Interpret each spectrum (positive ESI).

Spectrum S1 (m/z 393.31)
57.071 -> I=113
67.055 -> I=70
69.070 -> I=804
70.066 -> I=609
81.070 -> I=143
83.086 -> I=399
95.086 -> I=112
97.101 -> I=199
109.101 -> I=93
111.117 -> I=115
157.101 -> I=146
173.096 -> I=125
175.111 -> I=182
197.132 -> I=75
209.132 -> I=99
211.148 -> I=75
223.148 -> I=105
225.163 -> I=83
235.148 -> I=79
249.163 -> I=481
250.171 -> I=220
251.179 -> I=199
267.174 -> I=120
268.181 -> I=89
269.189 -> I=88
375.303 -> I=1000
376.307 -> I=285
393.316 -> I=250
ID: By mass alone: 157.101 C12H13+, 111.117 C8H15+, 109.101 C8H13+, 97.101 C7H13+, 95.086 C7H11+. RT 61.0 min.

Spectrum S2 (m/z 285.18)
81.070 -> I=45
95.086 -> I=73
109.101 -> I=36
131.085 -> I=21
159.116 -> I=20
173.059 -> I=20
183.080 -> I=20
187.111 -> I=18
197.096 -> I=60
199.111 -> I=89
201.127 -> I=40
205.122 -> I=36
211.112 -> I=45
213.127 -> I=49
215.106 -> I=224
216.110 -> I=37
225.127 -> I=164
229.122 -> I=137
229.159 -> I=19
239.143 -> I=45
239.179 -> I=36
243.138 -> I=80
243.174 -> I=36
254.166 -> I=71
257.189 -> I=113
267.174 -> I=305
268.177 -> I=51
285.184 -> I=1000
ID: By mass alone: 109.101 C8H13+. RT 61.0 min.

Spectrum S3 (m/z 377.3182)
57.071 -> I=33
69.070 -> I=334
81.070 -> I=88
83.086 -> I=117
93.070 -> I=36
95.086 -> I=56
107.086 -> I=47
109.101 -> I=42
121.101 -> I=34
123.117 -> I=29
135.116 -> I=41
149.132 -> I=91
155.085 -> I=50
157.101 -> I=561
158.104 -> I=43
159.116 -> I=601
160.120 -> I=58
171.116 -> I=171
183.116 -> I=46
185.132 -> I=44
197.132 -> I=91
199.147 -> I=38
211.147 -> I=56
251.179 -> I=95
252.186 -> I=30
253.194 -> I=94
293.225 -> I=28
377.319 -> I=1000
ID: By mass alone: 171.116 C13H15+, 159.116 C12H15+, 157.101 C12H13+, 155.085 C12H11+, 149.132 C11H17+, 135.116 C10H15+, 109.101 C8H13+, 107.086 C8H11+, 95.086 C7H11+, 93.070 C7H9+. RT 61.0 min.

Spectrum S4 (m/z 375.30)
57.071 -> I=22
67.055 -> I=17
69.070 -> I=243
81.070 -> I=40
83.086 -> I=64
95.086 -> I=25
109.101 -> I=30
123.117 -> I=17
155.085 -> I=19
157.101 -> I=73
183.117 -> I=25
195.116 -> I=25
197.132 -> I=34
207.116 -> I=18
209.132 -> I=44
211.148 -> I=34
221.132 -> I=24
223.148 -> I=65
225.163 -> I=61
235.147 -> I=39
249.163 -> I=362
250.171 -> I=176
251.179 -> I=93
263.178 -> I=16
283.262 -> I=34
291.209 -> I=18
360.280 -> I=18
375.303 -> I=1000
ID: By mass alone: 157.101 C12H13+, 155.085 C12H11+, 109.101 C8H13+, 95.086 C7H11+. RT 61.0 min.

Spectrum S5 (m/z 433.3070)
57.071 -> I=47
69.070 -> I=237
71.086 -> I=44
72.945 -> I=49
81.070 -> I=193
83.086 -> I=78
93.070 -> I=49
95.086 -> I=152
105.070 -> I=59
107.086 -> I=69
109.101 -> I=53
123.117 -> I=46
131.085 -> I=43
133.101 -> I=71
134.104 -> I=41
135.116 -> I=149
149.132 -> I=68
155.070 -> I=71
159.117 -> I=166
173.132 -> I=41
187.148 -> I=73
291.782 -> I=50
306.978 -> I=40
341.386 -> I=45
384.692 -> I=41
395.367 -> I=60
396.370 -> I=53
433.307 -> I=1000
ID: By mass alone: 173.132 C13H17+, 159.117 C12H15+, 155.070 C8H11O3+, 149.132 C11H17+, 135.116 C10H15+, 133.101 C10H13+, 131.085 C10H11+, 123.117 C9H15+, 109.101 C8H13+, 107.086 C8H11+, 105.070 C8H9+, 95.086 C7H11+, 93.070 C7H9+. RT 61.1 min.

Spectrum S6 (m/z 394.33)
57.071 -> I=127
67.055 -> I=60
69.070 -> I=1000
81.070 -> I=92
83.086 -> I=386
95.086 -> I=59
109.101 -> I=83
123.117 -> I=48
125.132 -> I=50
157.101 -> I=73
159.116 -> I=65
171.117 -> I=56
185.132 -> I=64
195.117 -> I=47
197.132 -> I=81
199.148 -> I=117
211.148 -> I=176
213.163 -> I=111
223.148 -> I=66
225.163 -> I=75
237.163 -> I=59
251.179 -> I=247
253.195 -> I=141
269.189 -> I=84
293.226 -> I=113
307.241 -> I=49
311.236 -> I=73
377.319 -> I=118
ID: By mass alone: 171.117 C13H15+, 159.116 C12H15+, 157.101 C12H13+, 109.101 C8H13+. RT 61.1 min.

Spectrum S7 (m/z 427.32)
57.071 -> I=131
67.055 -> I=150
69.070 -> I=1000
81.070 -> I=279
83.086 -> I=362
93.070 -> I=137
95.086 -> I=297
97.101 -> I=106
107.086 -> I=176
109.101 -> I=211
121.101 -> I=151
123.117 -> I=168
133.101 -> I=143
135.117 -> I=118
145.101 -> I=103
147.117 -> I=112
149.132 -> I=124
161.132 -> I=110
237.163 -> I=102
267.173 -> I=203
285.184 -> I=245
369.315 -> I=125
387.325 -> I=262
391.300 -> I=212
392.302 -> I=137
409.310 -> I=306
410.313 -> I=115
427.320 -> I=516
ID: By mass alone: 161.132 C12H17+, 149.132 C11H17+, 147.117 C11H15+, 145.101 C11H13+, 135.117 C10H15+, 133.101 C10H13+, 123.117 C9H15+, 109.101 C8H13+, 107.086 C8H11+, 97.101 C7H13+, 95.086 C7H11+, 93.070 C7H9+. RT 61.1 min.

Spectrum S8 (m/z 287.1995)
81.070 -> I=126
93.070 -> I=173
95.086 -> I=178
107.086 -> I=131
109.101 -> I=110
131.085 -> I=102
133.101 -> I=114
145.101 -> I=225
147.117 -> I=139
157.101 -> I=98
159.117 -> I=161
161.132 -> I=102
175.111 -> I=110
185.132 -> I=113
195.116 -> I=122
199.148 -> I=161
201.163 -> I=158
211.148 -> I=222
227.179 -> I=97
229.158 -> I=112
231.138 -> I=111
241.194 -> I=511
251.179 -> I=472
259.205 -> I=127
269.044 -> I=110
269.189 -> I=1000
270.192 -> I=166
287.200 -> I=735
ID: By mass alone: 161.132 C12H17+, 159.117 C12H15+, 157.101 C12H13+, 147.117 C11H15+, 145.101 C11H13+, 133.101 C10H13+, 131.085 C10H11+, 109.101 C8H13+, 107.086 C8H11+, 95.086 C7H11+, 93.070 C7H9+. RT 61.1 min.

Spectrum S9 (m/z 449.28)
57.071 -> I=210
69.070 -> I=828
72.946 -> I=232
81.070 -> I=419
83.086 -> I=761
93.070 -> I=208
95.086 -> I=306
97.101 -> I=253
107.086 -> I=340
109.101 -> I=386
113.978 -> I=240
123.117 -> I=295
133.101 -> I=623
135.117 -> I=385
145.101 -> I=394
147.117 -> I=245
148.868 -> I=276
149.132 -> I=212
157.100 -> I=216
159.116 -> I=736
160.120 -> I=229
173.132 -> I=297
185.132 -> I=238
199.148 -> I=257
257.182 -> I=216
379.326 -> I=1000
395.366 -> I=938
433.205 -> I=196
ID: By mass alone: 173.132 C13H17+, 159.116 C12H15+, 157.100 C12H13+, 149.132 C11H17+, 147.117 C11H15+, 145.101 C11H13+, 135.117 C10H15+, 133.101 C10H13+, 123.117 C9H15+, 109.101 C8H13+, 107.086 C8H11+, 97.101 C7H13+, 95.086 C7H11+. RT 61.1 min.

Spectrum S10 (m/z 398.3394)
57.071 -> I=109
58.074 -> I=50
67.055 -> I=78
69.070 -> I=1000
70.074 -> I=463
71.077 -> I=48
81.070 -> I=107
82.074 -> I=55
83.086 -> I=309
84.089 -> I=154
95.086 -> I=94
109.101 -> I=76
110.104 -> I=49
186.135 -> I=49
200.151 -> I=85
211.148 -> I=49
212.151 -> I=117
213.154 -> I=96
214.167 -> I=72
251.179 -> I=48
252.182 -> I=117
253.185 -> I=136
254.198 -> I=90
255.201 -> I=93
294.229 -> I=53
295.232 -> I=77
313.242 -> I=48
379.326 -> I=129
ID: By mass alone: 109.101 C8H13+, 95.086 C7H11+, 83.086 C6H11+. RT 61.1 min.

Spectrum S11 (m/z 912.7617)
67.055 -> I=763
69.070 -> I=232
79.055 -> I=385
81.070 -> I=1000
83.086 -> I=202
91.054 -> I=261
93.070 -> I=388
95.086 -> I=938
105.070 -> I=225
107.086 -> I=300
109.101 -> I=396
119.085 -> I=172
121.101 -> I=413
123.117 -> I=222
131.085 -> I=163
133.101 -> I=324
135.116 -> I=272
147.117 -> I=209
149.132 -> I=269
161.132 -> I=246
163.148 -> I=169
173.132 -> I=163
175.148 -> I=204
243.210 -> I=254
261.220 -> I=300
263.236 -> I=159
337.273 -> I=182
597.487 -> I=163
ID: By mass alone: 173.132 C13H17+, 163.148 C12H19+, 161.132 C12H17+, 149.132 C11H17+, 147.117 C11H15+, 135.116 C10H15+, 133.101 C10H13+, 131.085 C10H11+, 123.117 C9H15+, 119.085 C9H11+, 109.101 C8H13+, 107.086 C8H11+, 105.070 C8H9+, 95.086 C7H11+, 93.070 C7H9+, 91.054 C7H7+. Commonly read as 91.054 (benzyl or tropylium), though other structures fit. RT 61.1 min.

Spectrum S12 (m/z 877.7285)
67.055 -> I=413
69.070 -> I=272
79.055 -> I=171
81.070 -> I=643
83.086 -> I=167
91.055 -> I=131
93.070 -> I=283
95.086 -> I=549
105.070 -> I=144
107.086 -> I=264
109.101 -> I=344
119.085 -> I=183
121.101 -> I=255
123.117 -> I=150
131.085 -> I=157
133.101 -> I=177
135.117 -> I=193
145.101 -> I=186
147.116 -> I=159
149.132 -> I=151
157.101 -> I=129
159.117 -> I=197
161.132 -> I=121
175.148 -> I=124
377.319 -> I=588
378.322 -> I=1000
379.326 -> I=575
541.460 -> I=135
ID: By mass alone: 161.132 C12H17+, 159.117 C12H15+, 157.101 C12H13+, 149.132 C11H17+, 147.116 C11H15+, 145.101 C11H13+, 135.117 C10H15+, 133.101 C10H13+, 131.085 C10H11+, 123.117 C9H15+, 119.085 C9H11+, 109.101 C8H13+, 107.086 C8H11+, 105.070 C8H9+, 95.086 C7H11+, 93.070 C7H9+. RT 61.1 min.

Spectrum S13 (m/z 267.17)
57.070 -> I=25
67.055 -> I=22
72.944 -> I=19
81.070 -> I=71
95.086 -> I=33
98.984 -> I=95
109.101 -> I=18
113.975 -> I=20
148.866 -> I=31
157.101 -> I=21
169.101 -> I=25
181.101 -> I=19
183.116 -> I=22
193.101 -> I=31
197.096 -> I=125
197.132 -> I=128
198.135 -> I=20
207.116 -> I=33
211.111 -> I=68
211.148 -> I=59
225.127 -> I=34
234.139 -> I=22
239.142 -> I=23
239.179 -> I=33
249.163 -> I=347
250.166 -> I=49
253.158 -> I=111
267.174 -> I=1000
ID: By mass alone: 157.101 C12H13+, 109.101 C8H13+, 95.086 C7H11+, 81.070 C6H9+. RT 61.1 min.

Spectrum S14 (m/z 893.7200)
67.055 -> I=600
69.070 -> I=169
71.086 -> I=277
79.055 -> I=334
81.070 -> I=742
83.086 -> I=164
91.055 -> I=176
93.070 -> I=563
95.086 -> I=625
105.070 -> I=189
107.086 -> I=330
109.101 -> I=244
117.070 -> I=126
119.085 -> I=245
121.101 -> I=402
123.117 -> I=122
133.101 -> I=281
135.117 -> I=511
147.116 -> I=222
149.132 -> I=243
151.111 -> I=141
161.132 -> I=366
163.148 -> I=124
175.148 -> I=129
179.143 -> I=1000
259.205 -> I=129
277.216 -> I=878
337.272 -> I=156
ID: By mass alone: 163.148 C12H19+, 161.132 C12H17+, 151.111 C10H15O+, 149.132 C11H17+, 147.116 C11H15+, 135.117 C10H15+, 133.101 C10H13+, 123.117 C9H15+, 119.085 C9H11+, 117.070 C9H9+, 109.101 C8H13+, 107.086 C8H11+, 105.070 C8H9+, 95.086 C7H11+, 93.070 C7H9+, 91.055 C7H7+. Commonly read as 91.055 (benzyl or tropylium), though other structures fit. RT 61.2 min.

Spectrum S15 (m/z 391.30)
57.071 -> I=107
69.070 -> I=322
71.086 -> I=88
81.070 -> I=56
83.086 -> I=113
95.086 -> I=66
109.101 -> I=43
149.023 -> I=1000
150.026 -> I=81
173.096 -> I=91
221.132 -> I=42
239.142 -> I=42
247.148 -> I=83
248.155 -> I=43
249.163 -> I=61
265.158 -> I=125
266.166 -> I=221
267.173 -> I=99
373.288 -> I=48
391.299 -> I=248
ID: By mass alone: 95.086 C7H11+, 83.086 C6H11+. RT 61.2 min.

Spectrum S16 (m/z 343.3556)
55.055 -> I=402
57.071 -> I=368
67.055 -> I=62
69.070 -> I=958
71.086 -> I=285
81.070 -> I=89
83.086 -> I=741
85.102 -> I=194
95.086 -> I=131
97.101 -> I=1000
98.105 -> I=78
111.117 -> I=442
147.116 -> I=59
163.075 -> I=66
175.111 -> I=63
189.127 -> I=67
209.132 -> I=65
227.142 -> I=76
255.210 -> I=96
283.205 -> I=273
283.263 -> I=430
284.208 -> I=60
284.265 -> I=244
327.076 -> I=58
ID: By mass alone: 111.117 C8H15+, 97.101 C7H13+, 95.086 C7H11+, 85.102 C6H13+, 81.070 C6H9+. RT 61.2 min.

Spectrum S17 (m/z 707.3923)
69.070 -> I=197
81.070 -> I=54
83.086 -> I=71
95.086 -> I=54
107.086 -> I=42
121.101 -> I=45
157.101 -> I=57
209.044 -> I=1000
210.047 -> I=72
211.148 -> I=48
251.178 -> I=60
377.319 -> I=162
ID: By mass alone: 157.101 C12H13+, 95.086 C7H11+. RT 61.2 min.

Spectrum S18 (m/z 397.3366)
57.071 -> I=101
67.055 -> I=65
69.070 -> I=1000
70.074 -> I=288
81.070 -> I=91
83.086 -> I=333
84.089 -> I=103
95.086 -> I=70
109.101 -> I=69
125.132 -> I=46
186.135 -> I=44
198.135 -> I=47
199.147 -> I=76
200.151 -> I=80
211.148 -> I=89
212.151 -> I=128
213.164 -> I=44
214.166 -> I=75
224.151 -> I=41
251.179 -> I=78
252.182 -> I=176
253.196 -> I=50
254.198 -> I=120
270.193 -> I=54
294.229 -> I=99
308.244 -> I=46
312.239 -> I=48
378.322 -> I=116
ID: By mass alone: 109.101 C8H13+, 95.086 C7H11+, 83.086 C6H11+. RT 61.2 min.

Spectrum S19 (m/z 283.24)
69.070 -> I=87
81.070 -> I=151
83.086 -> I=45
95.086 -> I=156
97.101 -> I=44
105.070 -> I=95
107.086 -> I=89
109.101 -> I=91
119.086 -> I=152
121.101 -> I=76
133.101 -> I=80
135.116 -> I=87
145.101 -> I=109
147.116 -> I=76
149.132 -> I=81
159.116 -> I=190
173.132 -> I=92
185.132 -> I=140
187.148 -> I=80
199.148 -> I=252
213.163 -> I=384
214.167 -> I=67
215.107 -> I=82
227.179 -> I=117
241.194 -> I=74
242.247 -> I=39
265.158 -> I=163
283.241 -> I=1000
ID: By mass alone: 173.132 C13H17+, 159.116 C12H15+, 149.132 C11H17+, 147.116 C11H15+, 145.101 C11H13+, 135.116 C10H15+, 133.101 C10H13+, 119.086 C9H11+, 109.101 C8H13+, 107.086 C8H11+, 105.070 C8H9+, 97.101 C7H13+, 95.086 C7H11+, 83.086 C6H11+, 81.070 C6H9+. RT 61.2 min.

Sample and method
Organism or sample type: Aspergillus wentii
MS platform: Q Exactive
Study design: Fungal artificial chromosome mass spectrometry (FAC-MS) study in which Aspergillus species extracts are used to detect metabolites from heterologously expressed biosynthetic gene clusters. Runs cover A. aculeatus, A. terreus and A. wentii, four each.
Title: FAC-MS A terreus
Keywords: FAC-MS
